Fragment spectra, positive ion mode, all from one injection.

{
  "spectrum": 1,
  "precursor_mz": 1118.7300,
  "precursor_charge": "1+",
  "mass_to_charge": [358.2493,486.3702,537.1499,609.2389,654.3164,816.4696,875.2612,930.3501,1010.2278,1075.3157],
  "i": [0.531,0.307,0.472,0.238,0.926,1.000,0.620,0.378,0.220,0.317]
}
Best ion formula, uncertain: C60H96N9O11+. Another ion of the same compound would help confirm this. Elutes at 2538 s. Energy setting: 35.

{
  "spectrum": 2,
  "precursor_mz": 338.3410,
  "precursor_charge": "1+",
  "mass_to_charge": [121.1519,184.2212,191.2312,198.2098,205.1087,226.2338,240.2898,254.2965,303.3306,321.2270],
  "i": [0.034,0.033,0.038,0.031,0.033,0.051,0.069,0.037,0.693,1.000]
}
Best ion formula, uncertain: C22H44NO+. This scan alone may not settle the call. Some main peaks are unassigned, so the spectrum may be mixed. Elutes at 2539 s. Energy setting: 35.

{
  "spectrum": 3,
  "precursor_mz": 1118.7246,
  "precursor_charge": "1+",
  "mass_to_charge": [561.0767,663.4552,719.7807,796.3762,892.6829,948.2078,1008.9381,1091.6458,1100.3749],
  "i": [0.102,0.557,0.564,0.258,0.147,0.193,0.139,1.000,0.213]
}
Best ion formula, uncertain: C60H96N9O11+. Another ion of the same compound would help confirm this. Some main peaks are unassigned, so the spectrum may be mixed. Elutes at 2539 s. Energy setting: 35.

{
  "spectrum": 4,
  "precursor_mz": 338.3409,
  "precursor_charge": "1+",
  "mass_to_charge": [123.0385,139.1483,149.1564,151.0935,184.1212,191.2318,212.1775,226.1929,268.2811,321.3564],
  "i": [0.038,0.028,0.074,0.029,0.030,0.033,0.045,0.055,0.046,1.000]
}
Best ion formula, uncertain: C22H44NO+. This scan alone may not settle the call. Some main peaks are unassigned, so the spectrum may be mixed. Elutes at 2540 s. Energy setting: 35.

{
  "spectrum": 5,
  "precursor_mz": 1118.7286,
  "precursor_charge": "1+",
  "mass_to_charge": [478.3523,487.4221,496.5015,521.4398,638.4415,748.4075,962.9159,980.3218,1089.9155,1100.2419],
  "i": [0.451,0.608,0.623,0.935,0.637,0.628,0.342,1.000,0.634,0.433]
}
Best ion formula, uncertain: C60H96N9O11+. Another ion of the same compound would help confirm this. Elutes at 2541 s. Energy setting: 35.

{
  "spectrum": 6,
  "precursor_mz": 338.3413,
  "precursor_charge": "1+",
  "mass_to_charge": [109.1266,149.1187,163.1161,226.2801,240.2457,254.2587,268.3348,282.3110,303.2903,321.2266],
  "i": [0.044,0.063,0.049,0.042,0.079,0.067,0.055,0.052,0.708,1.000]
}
Best ion formula, uncertain: C22H44NO+. This scan alone may not settle the call. Some main peaks are unassigned, so the spectrum may be mixed. Elutes at 2542 s. Energy setting: 35.

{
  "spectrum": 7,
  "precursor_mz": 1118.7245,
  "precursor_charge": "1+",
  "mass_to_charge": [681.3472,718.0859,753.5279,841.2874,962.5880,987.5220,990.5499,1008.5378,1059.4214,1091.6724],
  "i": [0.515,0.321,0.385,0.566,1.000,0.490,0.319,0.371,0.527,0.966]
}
Best ion formula, uncertain: C60H96N9O11+. Another ion of the same compound would help confirm this. Some main peaks are unassigned, so the spectrum may be mixed. Elutes at 2543 s. Energy setting: 35.

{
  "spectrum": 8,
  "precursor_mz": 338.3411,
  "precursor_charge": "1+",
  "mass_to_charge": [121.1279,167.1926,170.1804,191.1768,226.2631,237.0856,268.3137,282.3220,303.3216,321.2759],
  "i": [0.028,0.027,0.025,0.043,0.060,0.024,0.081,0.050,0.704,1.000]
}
Best ion formula, uncertain: C22H44NO+. This scan alone may not settle the call. Some main peaks are unassigned, so the spectrum may be mixed. Elutes at 2544 s. Energy setting: 35.

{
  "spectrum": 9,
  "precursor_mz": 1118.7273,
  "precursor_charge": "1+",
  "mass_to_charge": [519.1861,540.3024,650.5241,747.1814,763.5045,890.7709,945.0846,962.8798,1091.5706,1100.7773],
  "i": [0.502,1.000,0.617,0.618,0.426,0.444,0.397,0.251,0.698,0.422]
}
Best ion formula, uncertain: C60H96N9O11+. Another ion of the same compound would help confirm this. Some main peaks are unassigned, so the spectrum may be mixed. Elutes at 2545 s. Energy setting: 35.

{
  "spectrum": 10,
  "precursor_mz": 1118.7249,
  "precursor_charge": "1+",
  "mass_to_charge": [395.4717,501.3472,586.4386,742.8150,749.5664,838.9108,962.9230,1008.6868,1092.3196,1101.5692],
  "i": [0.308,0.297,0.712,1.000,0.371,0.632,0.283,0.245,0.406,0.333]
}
Best ion formula, uncertain: C60H96N9O11+. Another ion of the same compound would help confirm this. Some main peaks are unassigned, so the spectrum may be mixed. Elutes at 2547 s. Energy setting: 35.

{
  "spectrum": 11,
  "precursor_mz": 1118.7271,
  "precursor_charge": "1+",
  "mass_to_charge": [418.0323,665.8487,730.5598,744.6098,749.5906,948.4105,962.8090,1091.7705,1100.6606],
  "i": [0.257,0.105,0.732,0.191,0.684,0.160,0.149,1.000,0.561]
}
Best ion formula, uncertain: C60H96N9O11+. Another ion of the same compound would help confirm this. Some main peaks are unassigned, so the spectrum may be mixed. Elutes at 2549 s. Energy setting: 35.

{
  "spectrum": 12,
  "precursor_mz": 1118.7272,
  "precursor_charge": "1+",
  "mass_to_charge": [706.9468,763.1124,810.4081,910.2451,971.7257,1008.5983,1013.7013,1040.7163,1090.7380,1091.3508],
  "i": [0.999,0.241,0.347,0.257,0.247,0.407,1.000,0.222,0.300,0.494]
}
Best ion formula, uncertain: C60H96N9O11+. Another ion of the same compound would help confirm this. Some main peaks are unassigned, so the spectrum may be mixed. Elutes at 2550 s. Energy setting: 35.

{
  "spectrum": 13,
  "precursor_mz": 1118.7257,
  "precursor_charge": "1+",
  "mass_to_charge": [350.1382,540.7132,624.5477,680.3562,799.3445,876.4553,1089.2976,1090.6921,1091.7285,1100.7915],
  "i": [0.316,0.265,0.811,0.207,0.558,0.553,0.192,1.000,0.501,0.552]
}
[M+NH4]+ of C60H92N8O11; a weak lead is Aureobasidin A, CCC(C)C1NC(=O)C2CCCN2C(=O)C(Cc2ccccc2)N(C)C(=O)C(Cc2ccccc2)NC(=O)C(C(C)C)N(C)C(=O)C(C(C)CC)OC(=O)C(C(C)(C)O)N(C)C(=O)C(CC(C)C)NC(=O)C(C(C)C)N(C)C1=O or something close to it. Another ion of the same compound would help confirm this. Elutes at 2552 s. Energy setting: 35.
Assigned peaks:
- 1090.6921 C58H92N9O11+ (C2H4 lost)

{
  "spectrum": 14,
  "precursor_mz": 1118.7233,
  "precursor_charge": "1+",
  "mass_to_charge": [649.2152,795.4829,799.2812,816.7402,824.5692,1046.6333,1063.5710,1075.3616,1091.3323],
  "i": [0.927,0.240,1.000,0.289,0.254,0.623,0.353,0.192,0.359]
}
Best ion formula, uncertain: C60H96N9O11+. Another ion of the same compound would help confirm this. Elutes at 2554 s. Energy setting: 35.

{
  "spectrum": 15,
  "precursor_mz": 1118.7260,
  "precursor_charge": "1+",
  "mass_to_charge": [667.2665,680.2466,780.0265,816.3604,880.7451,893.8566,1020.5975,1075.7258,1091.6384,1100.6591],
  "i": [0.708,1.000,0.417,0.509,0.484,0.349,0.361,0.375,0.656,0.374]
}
Best ion formula, uncertain: C60H96N9O11+. Another ion of the same compound would help confirm this. Elutes at 2556 s. Energy setting: 35.

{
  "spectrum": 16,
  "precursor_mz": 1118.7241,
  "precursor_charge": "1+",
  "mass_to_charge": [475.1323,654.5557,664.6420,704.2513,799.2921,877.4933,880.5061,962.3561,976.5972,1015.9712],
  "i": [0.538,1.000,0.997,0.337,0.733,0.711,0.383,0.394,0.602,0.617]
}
Best ion formula, uncertain: C60H96N9O11+. Another ion of the same compound would help confirm this. Elutes at 2558 s. Energy setting: 35.
Assigned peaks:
- 880.5061 C47H70N5O11+
- 877.4933 C48H69N4O11+

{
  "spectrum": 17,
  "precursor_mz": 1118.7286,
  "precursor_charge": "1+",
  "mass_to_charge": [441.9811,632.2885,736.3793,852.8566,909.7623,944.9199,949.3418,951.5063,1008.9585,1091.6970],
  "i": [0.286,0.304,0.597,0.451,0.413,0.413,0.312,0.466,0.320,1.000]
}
Best ion formula, uncertain: C60H96N9O11+. Another ion of the same compound would help confirm this. Elutes at 2560 s. Energy setting: 35.

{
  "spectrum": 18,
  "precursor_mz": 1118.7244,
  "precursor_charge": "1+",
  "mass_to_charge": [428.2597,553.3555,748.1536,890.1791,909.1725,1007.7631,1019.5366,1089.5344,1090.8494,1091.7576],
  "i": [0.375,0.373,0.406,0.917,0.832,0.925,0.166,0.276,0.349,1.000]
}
Best ion formula, uncertain: C60H96N9O11+. Another ion of the same compound would help confirm this. Some main peaks are unassigned, so the spectrum may be mixed. Elutes at 2562 s. Energy setting: 35.

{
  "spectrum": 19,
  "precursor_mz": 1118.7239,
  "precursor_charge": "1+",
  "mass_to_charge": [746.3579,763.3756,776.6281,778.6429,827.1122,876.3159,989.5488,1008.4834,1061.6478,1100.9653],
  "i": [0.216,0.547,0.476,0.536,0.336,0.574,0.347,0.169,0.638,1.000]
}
Best ion formula, uncertain: C60H96N9O11+. Another ion of the same compound would help confirm this. Elutes at 2564 s. Energy setting: 35.

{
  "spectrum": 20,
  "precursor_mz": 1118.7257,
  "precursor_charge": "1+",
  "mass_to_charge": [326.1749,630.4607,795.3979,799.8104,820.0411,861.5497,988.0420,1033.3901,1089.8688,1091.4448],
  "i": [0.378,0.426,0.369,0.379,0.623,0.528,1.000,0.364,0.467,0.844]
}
Best ion formula, uncertain: C60H96N9O11+. Another ion of the same compound would help confirm this. Some main peaks are unassigned, so the spectrum may be mixed. Elutes at 2568 s. Energy setting: 35.

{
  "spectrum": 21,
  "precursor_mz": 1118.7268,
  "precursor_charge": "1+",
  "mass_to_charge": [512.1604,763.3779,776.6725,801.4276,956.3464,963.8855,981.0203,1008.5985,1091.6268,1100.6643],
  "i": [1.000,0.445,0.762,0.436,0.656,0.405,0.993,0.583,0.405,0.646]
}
Best ion formula, uncertain: C60H96N9O11+. Another ion of the same compound would help confirm this. Some main peaks are unassigned, so the spectrum may be mixed. Elutes at 2570 s. Energy setting: 35.

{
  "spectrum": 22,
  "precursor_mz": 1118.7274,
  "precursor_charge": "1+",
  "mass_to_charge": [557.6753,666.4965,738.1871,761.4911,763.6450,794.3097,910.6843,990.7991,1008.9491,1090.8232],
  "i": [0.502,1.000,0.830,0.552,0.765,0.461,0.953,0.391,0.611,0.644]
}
Best ion formula, uncertain: C60H96N9O11+. Another ion of the same compound would help confirm this. Some main peaks are unassigned, so the spectrum may be mixed. Elutes at 2571 s. Energy setting: 35.

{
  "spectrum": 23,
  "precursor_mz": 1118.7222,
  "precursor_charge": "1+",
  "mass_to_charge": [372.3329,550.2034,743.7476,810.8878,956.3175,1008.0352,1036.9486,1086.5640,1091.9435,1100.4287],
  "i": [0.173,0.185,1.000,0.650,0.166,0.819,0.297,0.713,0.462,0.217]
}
Best ion formula, uncertain: C60H96N9O11+. Another ion of the same compound would help confirm this. Some main peaks are unassigned, so the spectrum may be mixed. Elutes at 2573 s. Energy setting: 35.

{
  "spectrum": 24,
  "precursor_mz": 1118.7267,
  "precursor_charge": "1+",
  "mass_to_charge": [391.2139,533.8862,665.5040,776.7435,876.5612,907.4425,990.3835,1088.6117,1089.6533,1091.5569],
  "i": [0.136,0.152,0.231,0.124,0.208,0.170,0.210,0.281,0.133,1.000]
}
Best ion formula, uncertain: C60H96N9O11+. Another ion of the same compound would help confirm this. Some main peaks are unassigned, so the spectrum may be mixed. Elutes at 2575 s. Energy setting: 35.

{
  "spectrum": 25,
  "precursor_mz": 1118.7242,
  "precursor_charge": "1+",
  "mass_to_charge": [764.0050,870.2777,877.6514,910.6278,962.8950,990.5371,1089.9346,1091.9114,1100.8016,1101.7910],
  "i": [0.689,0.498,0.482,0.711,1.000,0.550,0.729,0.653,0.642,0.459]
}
Best ion formula, uncertain: C60H96N9O11+. Another ion of the same compound would help confirm this. Some main peaks are unassigned, so the spectrum may be mixed. Elutes at 2577 s. Energy setting: 35.

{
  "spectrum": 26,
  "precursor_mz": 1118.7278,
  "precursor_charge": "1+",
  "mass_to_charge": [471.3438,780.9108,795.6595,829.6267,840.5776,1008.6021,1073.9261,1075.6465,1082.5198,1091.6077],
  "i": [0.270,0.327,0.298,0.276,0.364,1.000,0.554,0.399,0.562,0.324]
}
Best ion formula, uncertain: C60H96N9O11+. Another ion of the same compound would help confirm this. Some main peaks are unassigned, so the spectrum may be mixed. Elutes at 2579 s. Energy setting: 35.

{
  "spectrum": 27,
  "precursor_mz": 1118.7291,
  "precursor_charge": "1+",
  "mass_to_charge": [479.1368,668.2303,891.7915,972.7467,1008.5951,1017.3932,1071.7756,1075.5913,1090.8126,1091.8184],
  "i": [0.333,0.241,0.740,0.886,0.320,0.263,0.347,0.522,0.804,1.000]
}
Best ion formula, uncertain: C60H96N9O11+. Another ion of the same compound would help confirm this. Some main peaks are unassigned, so the spectrum may be mixed. Elutes at 2581 s. Energy setting: 35.

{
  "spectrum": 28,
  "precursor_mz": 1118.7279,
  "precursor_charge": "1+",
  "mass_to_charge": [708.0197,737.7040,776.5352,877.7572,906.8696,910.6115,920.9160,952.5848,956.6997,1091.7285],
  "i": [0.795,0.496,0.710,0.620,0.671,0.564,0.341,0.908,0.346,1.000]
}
Best ion formula, uncertain: C60H96N9O11+. Another ion of the same compound would help confirm this. Elutes at 2583 s. Energy setting: 35.
Assigned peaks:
- 877.7572 C56H93N8+

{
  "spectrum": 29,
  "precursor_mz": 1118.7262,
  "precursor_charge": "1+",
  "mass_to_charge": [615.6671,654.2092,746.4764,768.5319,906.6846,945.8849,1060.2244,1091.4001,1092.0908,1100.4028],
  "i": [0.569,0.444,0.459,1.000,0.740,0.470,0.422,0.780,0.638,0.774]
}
Best ion formula, uncertain: C60H96N9O11+. Another ion of the same compound would help confirm this. Some main peaks are unassigned, so the spectrum may be mixed. Elutes at 2585 s. Energy setting: 35.

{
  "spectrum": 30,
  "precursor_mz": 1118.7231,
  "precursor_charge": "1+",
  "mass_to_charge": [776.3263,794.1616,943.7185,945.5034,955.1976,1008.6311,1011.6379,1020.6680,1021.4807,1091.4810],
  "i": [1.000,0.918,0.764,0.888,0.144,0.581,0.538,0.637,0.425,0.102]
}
Best ion formula, uncertain: C60H96N9O11+. Another ion of the same compound would help confirm this. Some main peaks are unassigned, so the spectrum may be mixed. Elutes at 2587 s. Energy setting: 35.

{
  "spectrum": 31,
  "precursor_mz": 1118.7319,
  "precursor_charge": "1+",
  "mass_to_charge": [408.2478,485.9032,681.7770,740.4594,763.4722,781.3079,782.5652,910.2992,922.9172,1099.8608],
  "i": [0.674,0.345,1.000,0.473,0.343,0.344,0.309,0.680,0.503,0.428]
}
Best ion formula, uncertain: C60H96N9O11+. Another ion of the same compound would help confirm this. Some main peaks are unassigned, so the spectrum may be mixed. Elutes at 2589 s. Energy setting: 35.

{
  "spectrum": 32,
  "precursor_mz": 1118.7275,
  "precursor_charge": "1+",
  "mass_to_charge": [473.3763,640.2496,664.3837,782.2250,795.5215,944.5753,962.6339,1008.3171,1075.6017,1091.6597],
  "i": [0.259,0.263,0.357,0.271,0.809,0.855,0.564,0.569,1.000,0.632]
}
Best ion formula, uncertain: C60H96N9O11+. Another ion of the same compound would help confirm this. Elutes at 2591 s. Energy setting: 35.

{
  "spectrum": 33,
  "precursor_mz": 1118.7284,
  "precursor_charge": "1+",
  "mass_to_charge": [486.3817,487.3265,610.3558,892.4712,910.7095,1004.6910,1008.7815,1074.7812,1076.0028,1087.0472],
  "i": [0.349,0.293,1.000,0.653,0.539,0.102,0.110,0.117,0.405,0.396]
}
Best ion formula, uncertain: C60H96N9O11+. Another ion of the same compound would help confirm this. Some main peaks are unassigned, so the spectrum may be mixed. Elutes at 2593 s. Energy setting: 35.

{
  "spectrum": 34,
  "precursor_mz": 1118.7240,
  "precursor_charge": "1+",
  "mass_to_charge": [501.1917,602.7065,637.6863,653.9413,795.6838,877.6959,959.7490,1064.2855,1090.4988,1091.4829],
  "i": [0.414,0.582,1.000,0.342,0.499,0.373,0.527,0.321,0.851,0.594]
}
Best ion formula, uncertain: C60H96N9O11+. Another ion of the same compound would help confirm this. Some main peaks are unassigned, so the spectrum may be mixed. Elutes at 2594 s. Energy setting: 35.

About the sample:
Study organism: Brassica oleracea var. capitata
Mass spectrometer: LTQ-FT (Thermo Fisher Scientific)
This injection: cultivar: YR Tenkuu; tissue: leaf; organism: Brassica oleracea var. capitata
Dataset: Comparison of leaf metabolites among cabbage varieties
